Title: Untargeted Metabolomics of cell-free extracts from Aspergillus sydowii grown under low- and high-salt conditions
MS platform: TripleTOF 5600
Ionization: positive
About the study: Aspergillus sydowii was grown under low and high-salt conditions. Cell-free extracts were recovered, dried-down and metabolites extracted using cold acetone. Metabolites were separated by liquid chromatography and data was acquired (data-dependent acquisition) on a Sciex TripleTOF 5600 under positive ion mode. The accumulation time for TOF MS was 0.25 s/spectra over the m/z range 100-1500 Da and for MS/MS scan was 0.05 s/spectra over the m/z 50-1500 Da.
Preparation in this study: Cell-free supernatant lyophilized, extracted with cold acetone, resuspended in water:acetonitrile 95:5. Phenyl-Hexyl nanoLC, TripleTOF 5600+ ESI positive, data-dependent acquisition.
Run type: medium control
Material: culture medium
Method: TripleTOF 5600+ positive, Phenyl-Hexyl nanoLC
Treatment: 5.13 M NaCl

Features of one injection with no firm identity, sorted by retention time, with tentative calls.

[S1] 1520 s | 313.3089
strong (>30%): 285.2788 [C18H37O2+] 313.3105 [C20H41O2+ precursor]
medium (5-30%): 91.0549 149.0242 223.0703
weak (<5%): 121.0964 131.1089 207.2053 223.0548 247.2404 257.2499 265.2595 295.1844 295.2285
Interpretation: Best ion formula, uncertain: C20H41O2+. This scan alone may not settle the call. Confidence 0.76.
Chance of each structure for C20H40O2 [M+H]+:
  ethyl stearate, CCCCCCCCCCCCCCCCCC(=O)OCC, p=0.14
  none of these, p=0.86

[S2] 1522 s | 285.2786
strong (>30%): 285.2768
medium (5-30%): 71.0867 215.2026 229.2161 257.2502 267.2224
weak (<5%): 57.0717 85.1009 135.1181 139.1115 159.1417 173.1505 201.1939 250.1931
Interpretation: Best ion formula, uncertain: C18H37O2+.

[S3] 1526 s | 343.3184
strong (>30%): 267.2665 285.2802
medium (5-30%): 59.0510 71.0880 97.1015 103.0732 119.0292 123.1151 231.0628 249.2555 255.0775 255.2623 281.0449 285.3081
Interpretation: Fragments with one fitting formula: 97.1015 C7H13+. Candidate ion formulas, none certain: C21H43O3+ (score 0.34, explains 35%). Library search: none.

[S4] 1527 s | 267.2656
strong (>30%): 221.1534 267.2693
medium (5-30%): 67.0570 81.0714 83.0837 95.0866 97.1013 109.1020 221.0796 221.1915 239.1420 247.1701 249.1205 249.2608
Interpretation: Ion formula C18H35O+; adduct and structure open. This scan alone may not settle the call.

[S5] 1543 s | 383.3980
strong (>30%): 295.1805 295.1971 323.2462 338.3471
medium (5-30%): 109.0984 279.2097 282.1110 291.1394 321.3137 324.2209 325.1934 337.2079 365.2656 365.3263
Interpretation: Best ion formula, uncertain: C24H51N2O+. This scan alone may not settle the call. Much of the strong signal is not assigned to this ion.

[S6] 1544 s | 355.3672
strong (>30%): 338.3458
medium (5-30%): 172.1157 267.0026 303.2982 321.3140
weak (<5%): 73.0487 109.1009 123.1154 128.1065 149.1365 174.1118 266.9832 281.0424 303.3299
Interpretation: Ion formula C22H47N2O+; adduct and structure open. This ion alone may not settle the call.

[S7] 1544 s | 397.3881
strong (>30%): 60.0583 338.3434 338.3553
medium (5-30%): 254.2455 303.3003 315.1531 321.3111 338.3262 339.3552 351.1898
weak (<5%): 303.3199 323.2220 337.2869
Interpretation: Candidate ion formulas, none certain: C23H49N4O+ (score 0.21, explains 65%). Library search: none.

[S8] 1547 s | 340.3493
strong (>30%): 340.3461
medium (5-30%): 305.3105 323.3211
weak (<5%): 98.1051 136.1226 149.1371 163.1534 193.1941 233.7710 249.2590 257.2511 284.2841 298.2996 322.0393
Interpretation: Neutral losses: NH3 to 323.3211, H2O + NH3 to 305.3105. No formula scored well. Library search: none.

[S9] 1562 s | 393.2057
strong (>30%): 172.1151 [C9H18NS+]
medium (5-30%): 116.0539 [C5H10NS+] 204.0871 [C9H18NS2+] 311.1693 376.2504 376.2735 393.2085 [C18H37N2OS3+ precursor]
weak (<5%): 57.0714 59.9954 149.0222 156.1288 259.2478 337.2163
Interpretation: Likely formula C18H36N2OS3 ([M+H]+, ion C18H37N2OS3+). Confidence 0.73.
Chance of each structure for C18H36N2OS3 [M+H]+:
  CCCCN(CCCC)C(=O)SSC(=S)N(CCCC)CCCC (in silico), p=0.10
  CCCCN(CCCC)C(=S)S(=O)C(=S)N(CCCC)CCCC (in silico), p=0.05
  none of these, p=0.85

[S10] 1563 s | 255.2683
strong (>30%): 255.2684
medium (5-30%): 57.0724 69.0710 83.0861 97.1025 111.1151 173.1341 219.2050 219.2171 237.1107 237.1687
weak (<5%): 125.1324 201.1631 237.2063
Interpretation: Fragments with one fitting formula: 125.1324 C9H17+, 97.1025 C7H13+, 83.0861 C6H11+, 69.0710 C5H9+. No formula scored well. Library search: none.

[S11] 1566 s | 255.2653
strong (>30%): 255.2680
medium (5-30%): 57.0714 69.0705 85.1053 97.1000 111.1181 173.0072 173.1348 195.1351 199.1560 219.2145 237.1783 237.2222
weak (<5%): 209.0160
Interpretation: Fragments with one fitting formula: 97.1000 C7H13+. No formula scored well. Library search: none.

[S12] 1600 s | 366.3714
strong (>30%): 349.3463 [C24H45O+] 366.3736 [C24H48NO+ precursor]
medium (5-30%): 331.3342 [C24H43+]
weak (<5%): 83.0881 149.1344 156.1368 [C9H18NO+] 163.1486 [C12H19+] 177.1627 [C13H21+] 198.1968 240.2365 247.2366 254.2556 324.3688 331.3587
Interpretation: Best ion formula, uncertain: C24H48NO+. Confidence 0.61.

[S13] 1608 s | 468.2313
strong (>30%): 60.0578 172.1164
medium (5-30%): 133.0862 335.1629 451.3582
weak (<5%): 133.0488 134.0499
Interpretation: Candidate ion formulas, none certain: C26H34N3O3S+ (score 0.22, explains 92%). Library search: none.

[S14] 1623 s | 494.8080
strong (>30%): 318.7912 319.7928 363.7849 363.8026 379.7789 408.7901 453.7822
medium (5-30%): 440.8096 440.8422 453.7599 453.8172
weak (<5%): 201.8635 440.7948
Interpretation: Reads as inorganic or metal-containing ion. Confidence 0.80.

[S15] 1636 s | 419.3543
strong (>30%): 107.0483 [C7H7O+] 149.0223 149.0585 [C9H9O2+]
medium (5-30%): 57.0708 [C4H9+] 71.0869 [C5H11+] 85.1019 [C6H13+] 121.0618 127.1493 [C9H19+] 167.0293 167.0636 275.1579 295.1833
weak (<5%): 85.1120 109.9621
Interpretation: Likely formula C27H46O3 ([M+H]+, ion C27H47O3+). Likely class: Fatty Acyls. Confidence 0.96.
Chance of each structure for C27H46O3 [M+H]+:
  octadecyl 3-(4-hydroxyphenyl)propanoate, CCCCCCCCCCCCCCCCCCOC(=O)CCc1ccc(O)cc1, p=0.29
  none of these, p=0.71

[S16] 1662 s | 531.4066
strong (>30%): 105.0004 [C3H5O2S+] 273.1906 [C15H29O2S+] 291.1975 345.2055 531.4109 [C30H59O5S+ precursor]
medium (5-30%): 57.0703 [C4H9+] 69.0714 [C5H9+] 71.0908 73.0281 [C3H5O2+] 85.1014 [C6H13+] 111.1140 123.0100 [C3H7O3S+] 241.2170 [C15H29O2+] 363.2210 [C18H35O5S+]
Interpretation: Likely formula C30H58O5S ([M+H]+, ion C30H59O5S+). Confidence 0.91.
Chance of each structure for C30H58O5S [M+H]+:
  CCCCCCCCCCCCOC(=O)CCSCCC(=O)OCCCCCCCCCCCCO (in silico), p=0.14
  Didodecyl 3,3'-sulphinylbispropionate, CCCCCCCCCCCCOC(=O)CC[S+]([O-])CCC(=O)OCCCCCCCCCCCC, p=0.13
  CCCCCCCCCCCCOC(=O)CCSCCC(=O)OCCCCCCC(O)CCCCC, p=0.08
  none of these, p=0.65

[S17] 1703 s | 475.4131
strong (>30%): 107.0493 [C7H7O+] 149.0602 [C9H9O2+]
medium (5-30%): 163.1126 [C11H15O+] 167.0683 205.1185
weak (<5%): 121.0592
Interpretation: Tentatively octadecyl 3-(3-tert-butyl-4-hydroxyphenyl)propanoate, CCCCCCCCCCCCCCCCCCOC(=O)CCc1ccc(O)c(C(C)(C)C)c1 or a related isomer (C31H54O3, [M+H]+). Likely class: Fatty Acyls. Confidence 0.52.
Chance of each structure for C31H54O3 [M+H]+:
  octadecyl 3-(3-tert-butyl-4-hydroxyphenyl)propanoate, CCCCCCCCCCCCCCCCCCOC(=O)CCc1ccc(O)c(C(C)(C)C)c1, p=0.43
  tetradecyl 3-(3,5-ditert-butyl-4-hydroxyphenyl)propanoate, CCCCCCCCCCCCCCOC(=O)CCc1cc(C(C)(C)C)c(O)c(C(C)(C)C)c1, p=0.04
  none of these, p=0.53

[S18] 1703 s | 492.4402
strong (>30%): 107.0497 [C7H7O+] 149.0586 [C9H9O2+] 167.0685 [C9H11O3+]
medium (5-30%): 85.1023 [C6H13+] 163.1038 163.1145 205.1232 [C13H17O2+] 419.3434 419.3676
weak (<5%): 57.0700 121.0607
Interpretation: Tentatively octadecyl 3-(3-tert-butyl-4-hydroxyphenyl)propanoate, CCCCCCCCCCCCCCCCCCOC(=O)CCc1ccc(O)c(C(C)(C)C)c1 or a related isomer (C31H54O3, [M+NH4]+). Likely class: Fatty Acyls. Confidence 0.69.
Chance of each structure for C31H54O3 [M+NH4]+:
  octadecyl 3-(3-tert-butyl-4-hydroxyphenyl)propanoate, CCCCCCCCCCCCCCCCCCOC(=O)CCc1ccc(O)c(C(C)(C)C)c1, p=0.69
  tetradecyl 3-(3,5-ditert-butyl-4-hydroxyphenyl)propanoate, CCCCCCCCCCCCCCOC(=O)CCc1cc(C(C)(C)C)c(O)c(C(C)(C)C)c1, p=0.04
  none of these, p=0.27

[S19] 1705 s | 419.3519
strong (>30%): 107.0495 [C7H7O+] 149.0589 [C9H9O2+]
medium (5-30%): 57.0737 71.0868 [C5H11+] 85.1038 99.1259 149.0297 167.0586
weak (<5%): 149.0150 167.0696
Interpretation: Likely formula C27H46O3 ([M+H]+, ion C27H47O3+). Likely class: Fatty Acyls. Confidence 0.96.
Chance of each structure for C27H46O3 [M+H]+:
  octadecyl 3-(4-hydroxyphenyl)propanoate, CCCCCCCCCCCCCCCCCCOC(=O)CCc1ccc(O)cc1, p=0.29
  none of these, p=0.71

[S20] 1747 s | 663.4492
strong (>30%): 495.2654 [C30H40O4P+] 551.3269 [C34H48O4P+] 607.3865 [C38H56O4P+]
medium (5-30%): 439.1935 439.2153 663.4539 [C42H64O4P+ precursor]
weak (<5%): 383.1466
Interpretation: [M+H]+ of C42H63O4P; best candidate, uncertain: Tris(2,4-di-tert-butylphenyl)phosphate, CC(C)(C)c1ccc(OP(=O)(Oc2ccc(C(C)(C)C)cc2C(C)(C)C)Oc2ccc(C(C)(C)C)cc2C(C)(C)C)c(C(C)(C)C)c1. This scan alone may not settle the call. Confidence 0.65.
Chance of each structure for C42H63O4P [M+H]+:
  Tris(2,4-di-tert-butylphenyl)phosphate, CC(C)(C)c1ccc(OP(=O)(Oc2ccc(C(C)(C)C)cc2C(C)(C)C)Oc2ccc(C(C)(C)C)cc2C(C)(C)C)c(C(C)(C)C)c1, p=0.65
  tris(3,5-ditert-butylphenyl) phosphate, CC(C)(C)c1cc(OP(=O)(Oc2cc(C(C)(C)C)cc(C(C)(C)C)c2)Oc2cc(C(C)(C)C)cc(C(C)(C)C)c2)cc(C(C)(C)C)c1, p=0.04
  none of these, p=0.31

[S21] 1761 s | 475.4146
strong (>30%): 107.0492 [C7H7O+] 149.0607 [C9H9O2+]
medium (5-30%): 163.1142 167.0753 205.1208 [C13H17O2+]
weak (<5%): 57.0711 71.0870 85.1058 121.0661
Interpretation: Tentatively octadecyl 3-(3-tert-butyl-4-hydroxyphenyl)propanoate, CCCCCCCCCCCCCCCCCCOC(=O)CCc1ccc(O)c(C(C)(C)C)c1 or a related isomer (C31H54O3, [M+H]+). Likely class: Fatty Acyls. Confidence 0.52.
Chance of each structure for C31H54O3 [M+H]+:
  octadecyl 3-(3-tert-butyl-4-hydroxyphenyl)propanoate, CCCCCCCCCCCCCCCCCCOC(=O)CCc1ccc(O)c(C(C)(C)C)c1, p=0.41
  tetradecyl 3-(3,5-ditert-butyl-4-hydroxyphenyl)propanoate, CCCCCCCCCCCCCCOC(=O)CCc1cc(C(C)(C)C)c(O)c(C(C)(C)C)c1, p=0.04
  none of these, p=0.55

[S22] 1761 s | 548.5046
strong (>30%): 149.0598 [C9H9O2+] 167.0700 [C9H11O3+] 419.3535 [C27H47O3+]
medium (5-30%): 107.0492 [C7H7O+] 205.1161 475.4070 475.4261
weak (<5%): 71.0864 163.1108 [C11H15O+] 205.1305 219.1660
Interpretation: [M+NH4]+ of C35H62O3; probably Irganox 1076, CCCCCCCCCCCCCCCCCCOC(=O)CCc1cc(C(C)(C)C)c(O)c(C(C)(C)C)c1 or a near isomer. Likely class: Fatty Acyls. Confidence 0.72.
Chance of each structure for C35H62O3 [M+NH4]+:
  Irganox 1076, CCCCCCCCCCCCCCCCCCOC(=O)CCc1cc(C(C)(C)C)c(O)c(C(C)(C)C)c1, p=0.72
  octadecyl 3-(2,3-ditert-butyl-4-hydroxyphenyl)propanoate, CCCCCCCCCCCCCCCCCCOC(=O)CCc1ccc(O)c(C(C)(C)C)c1C(C)(C)C, p=0.05
  none of these, p=0.23
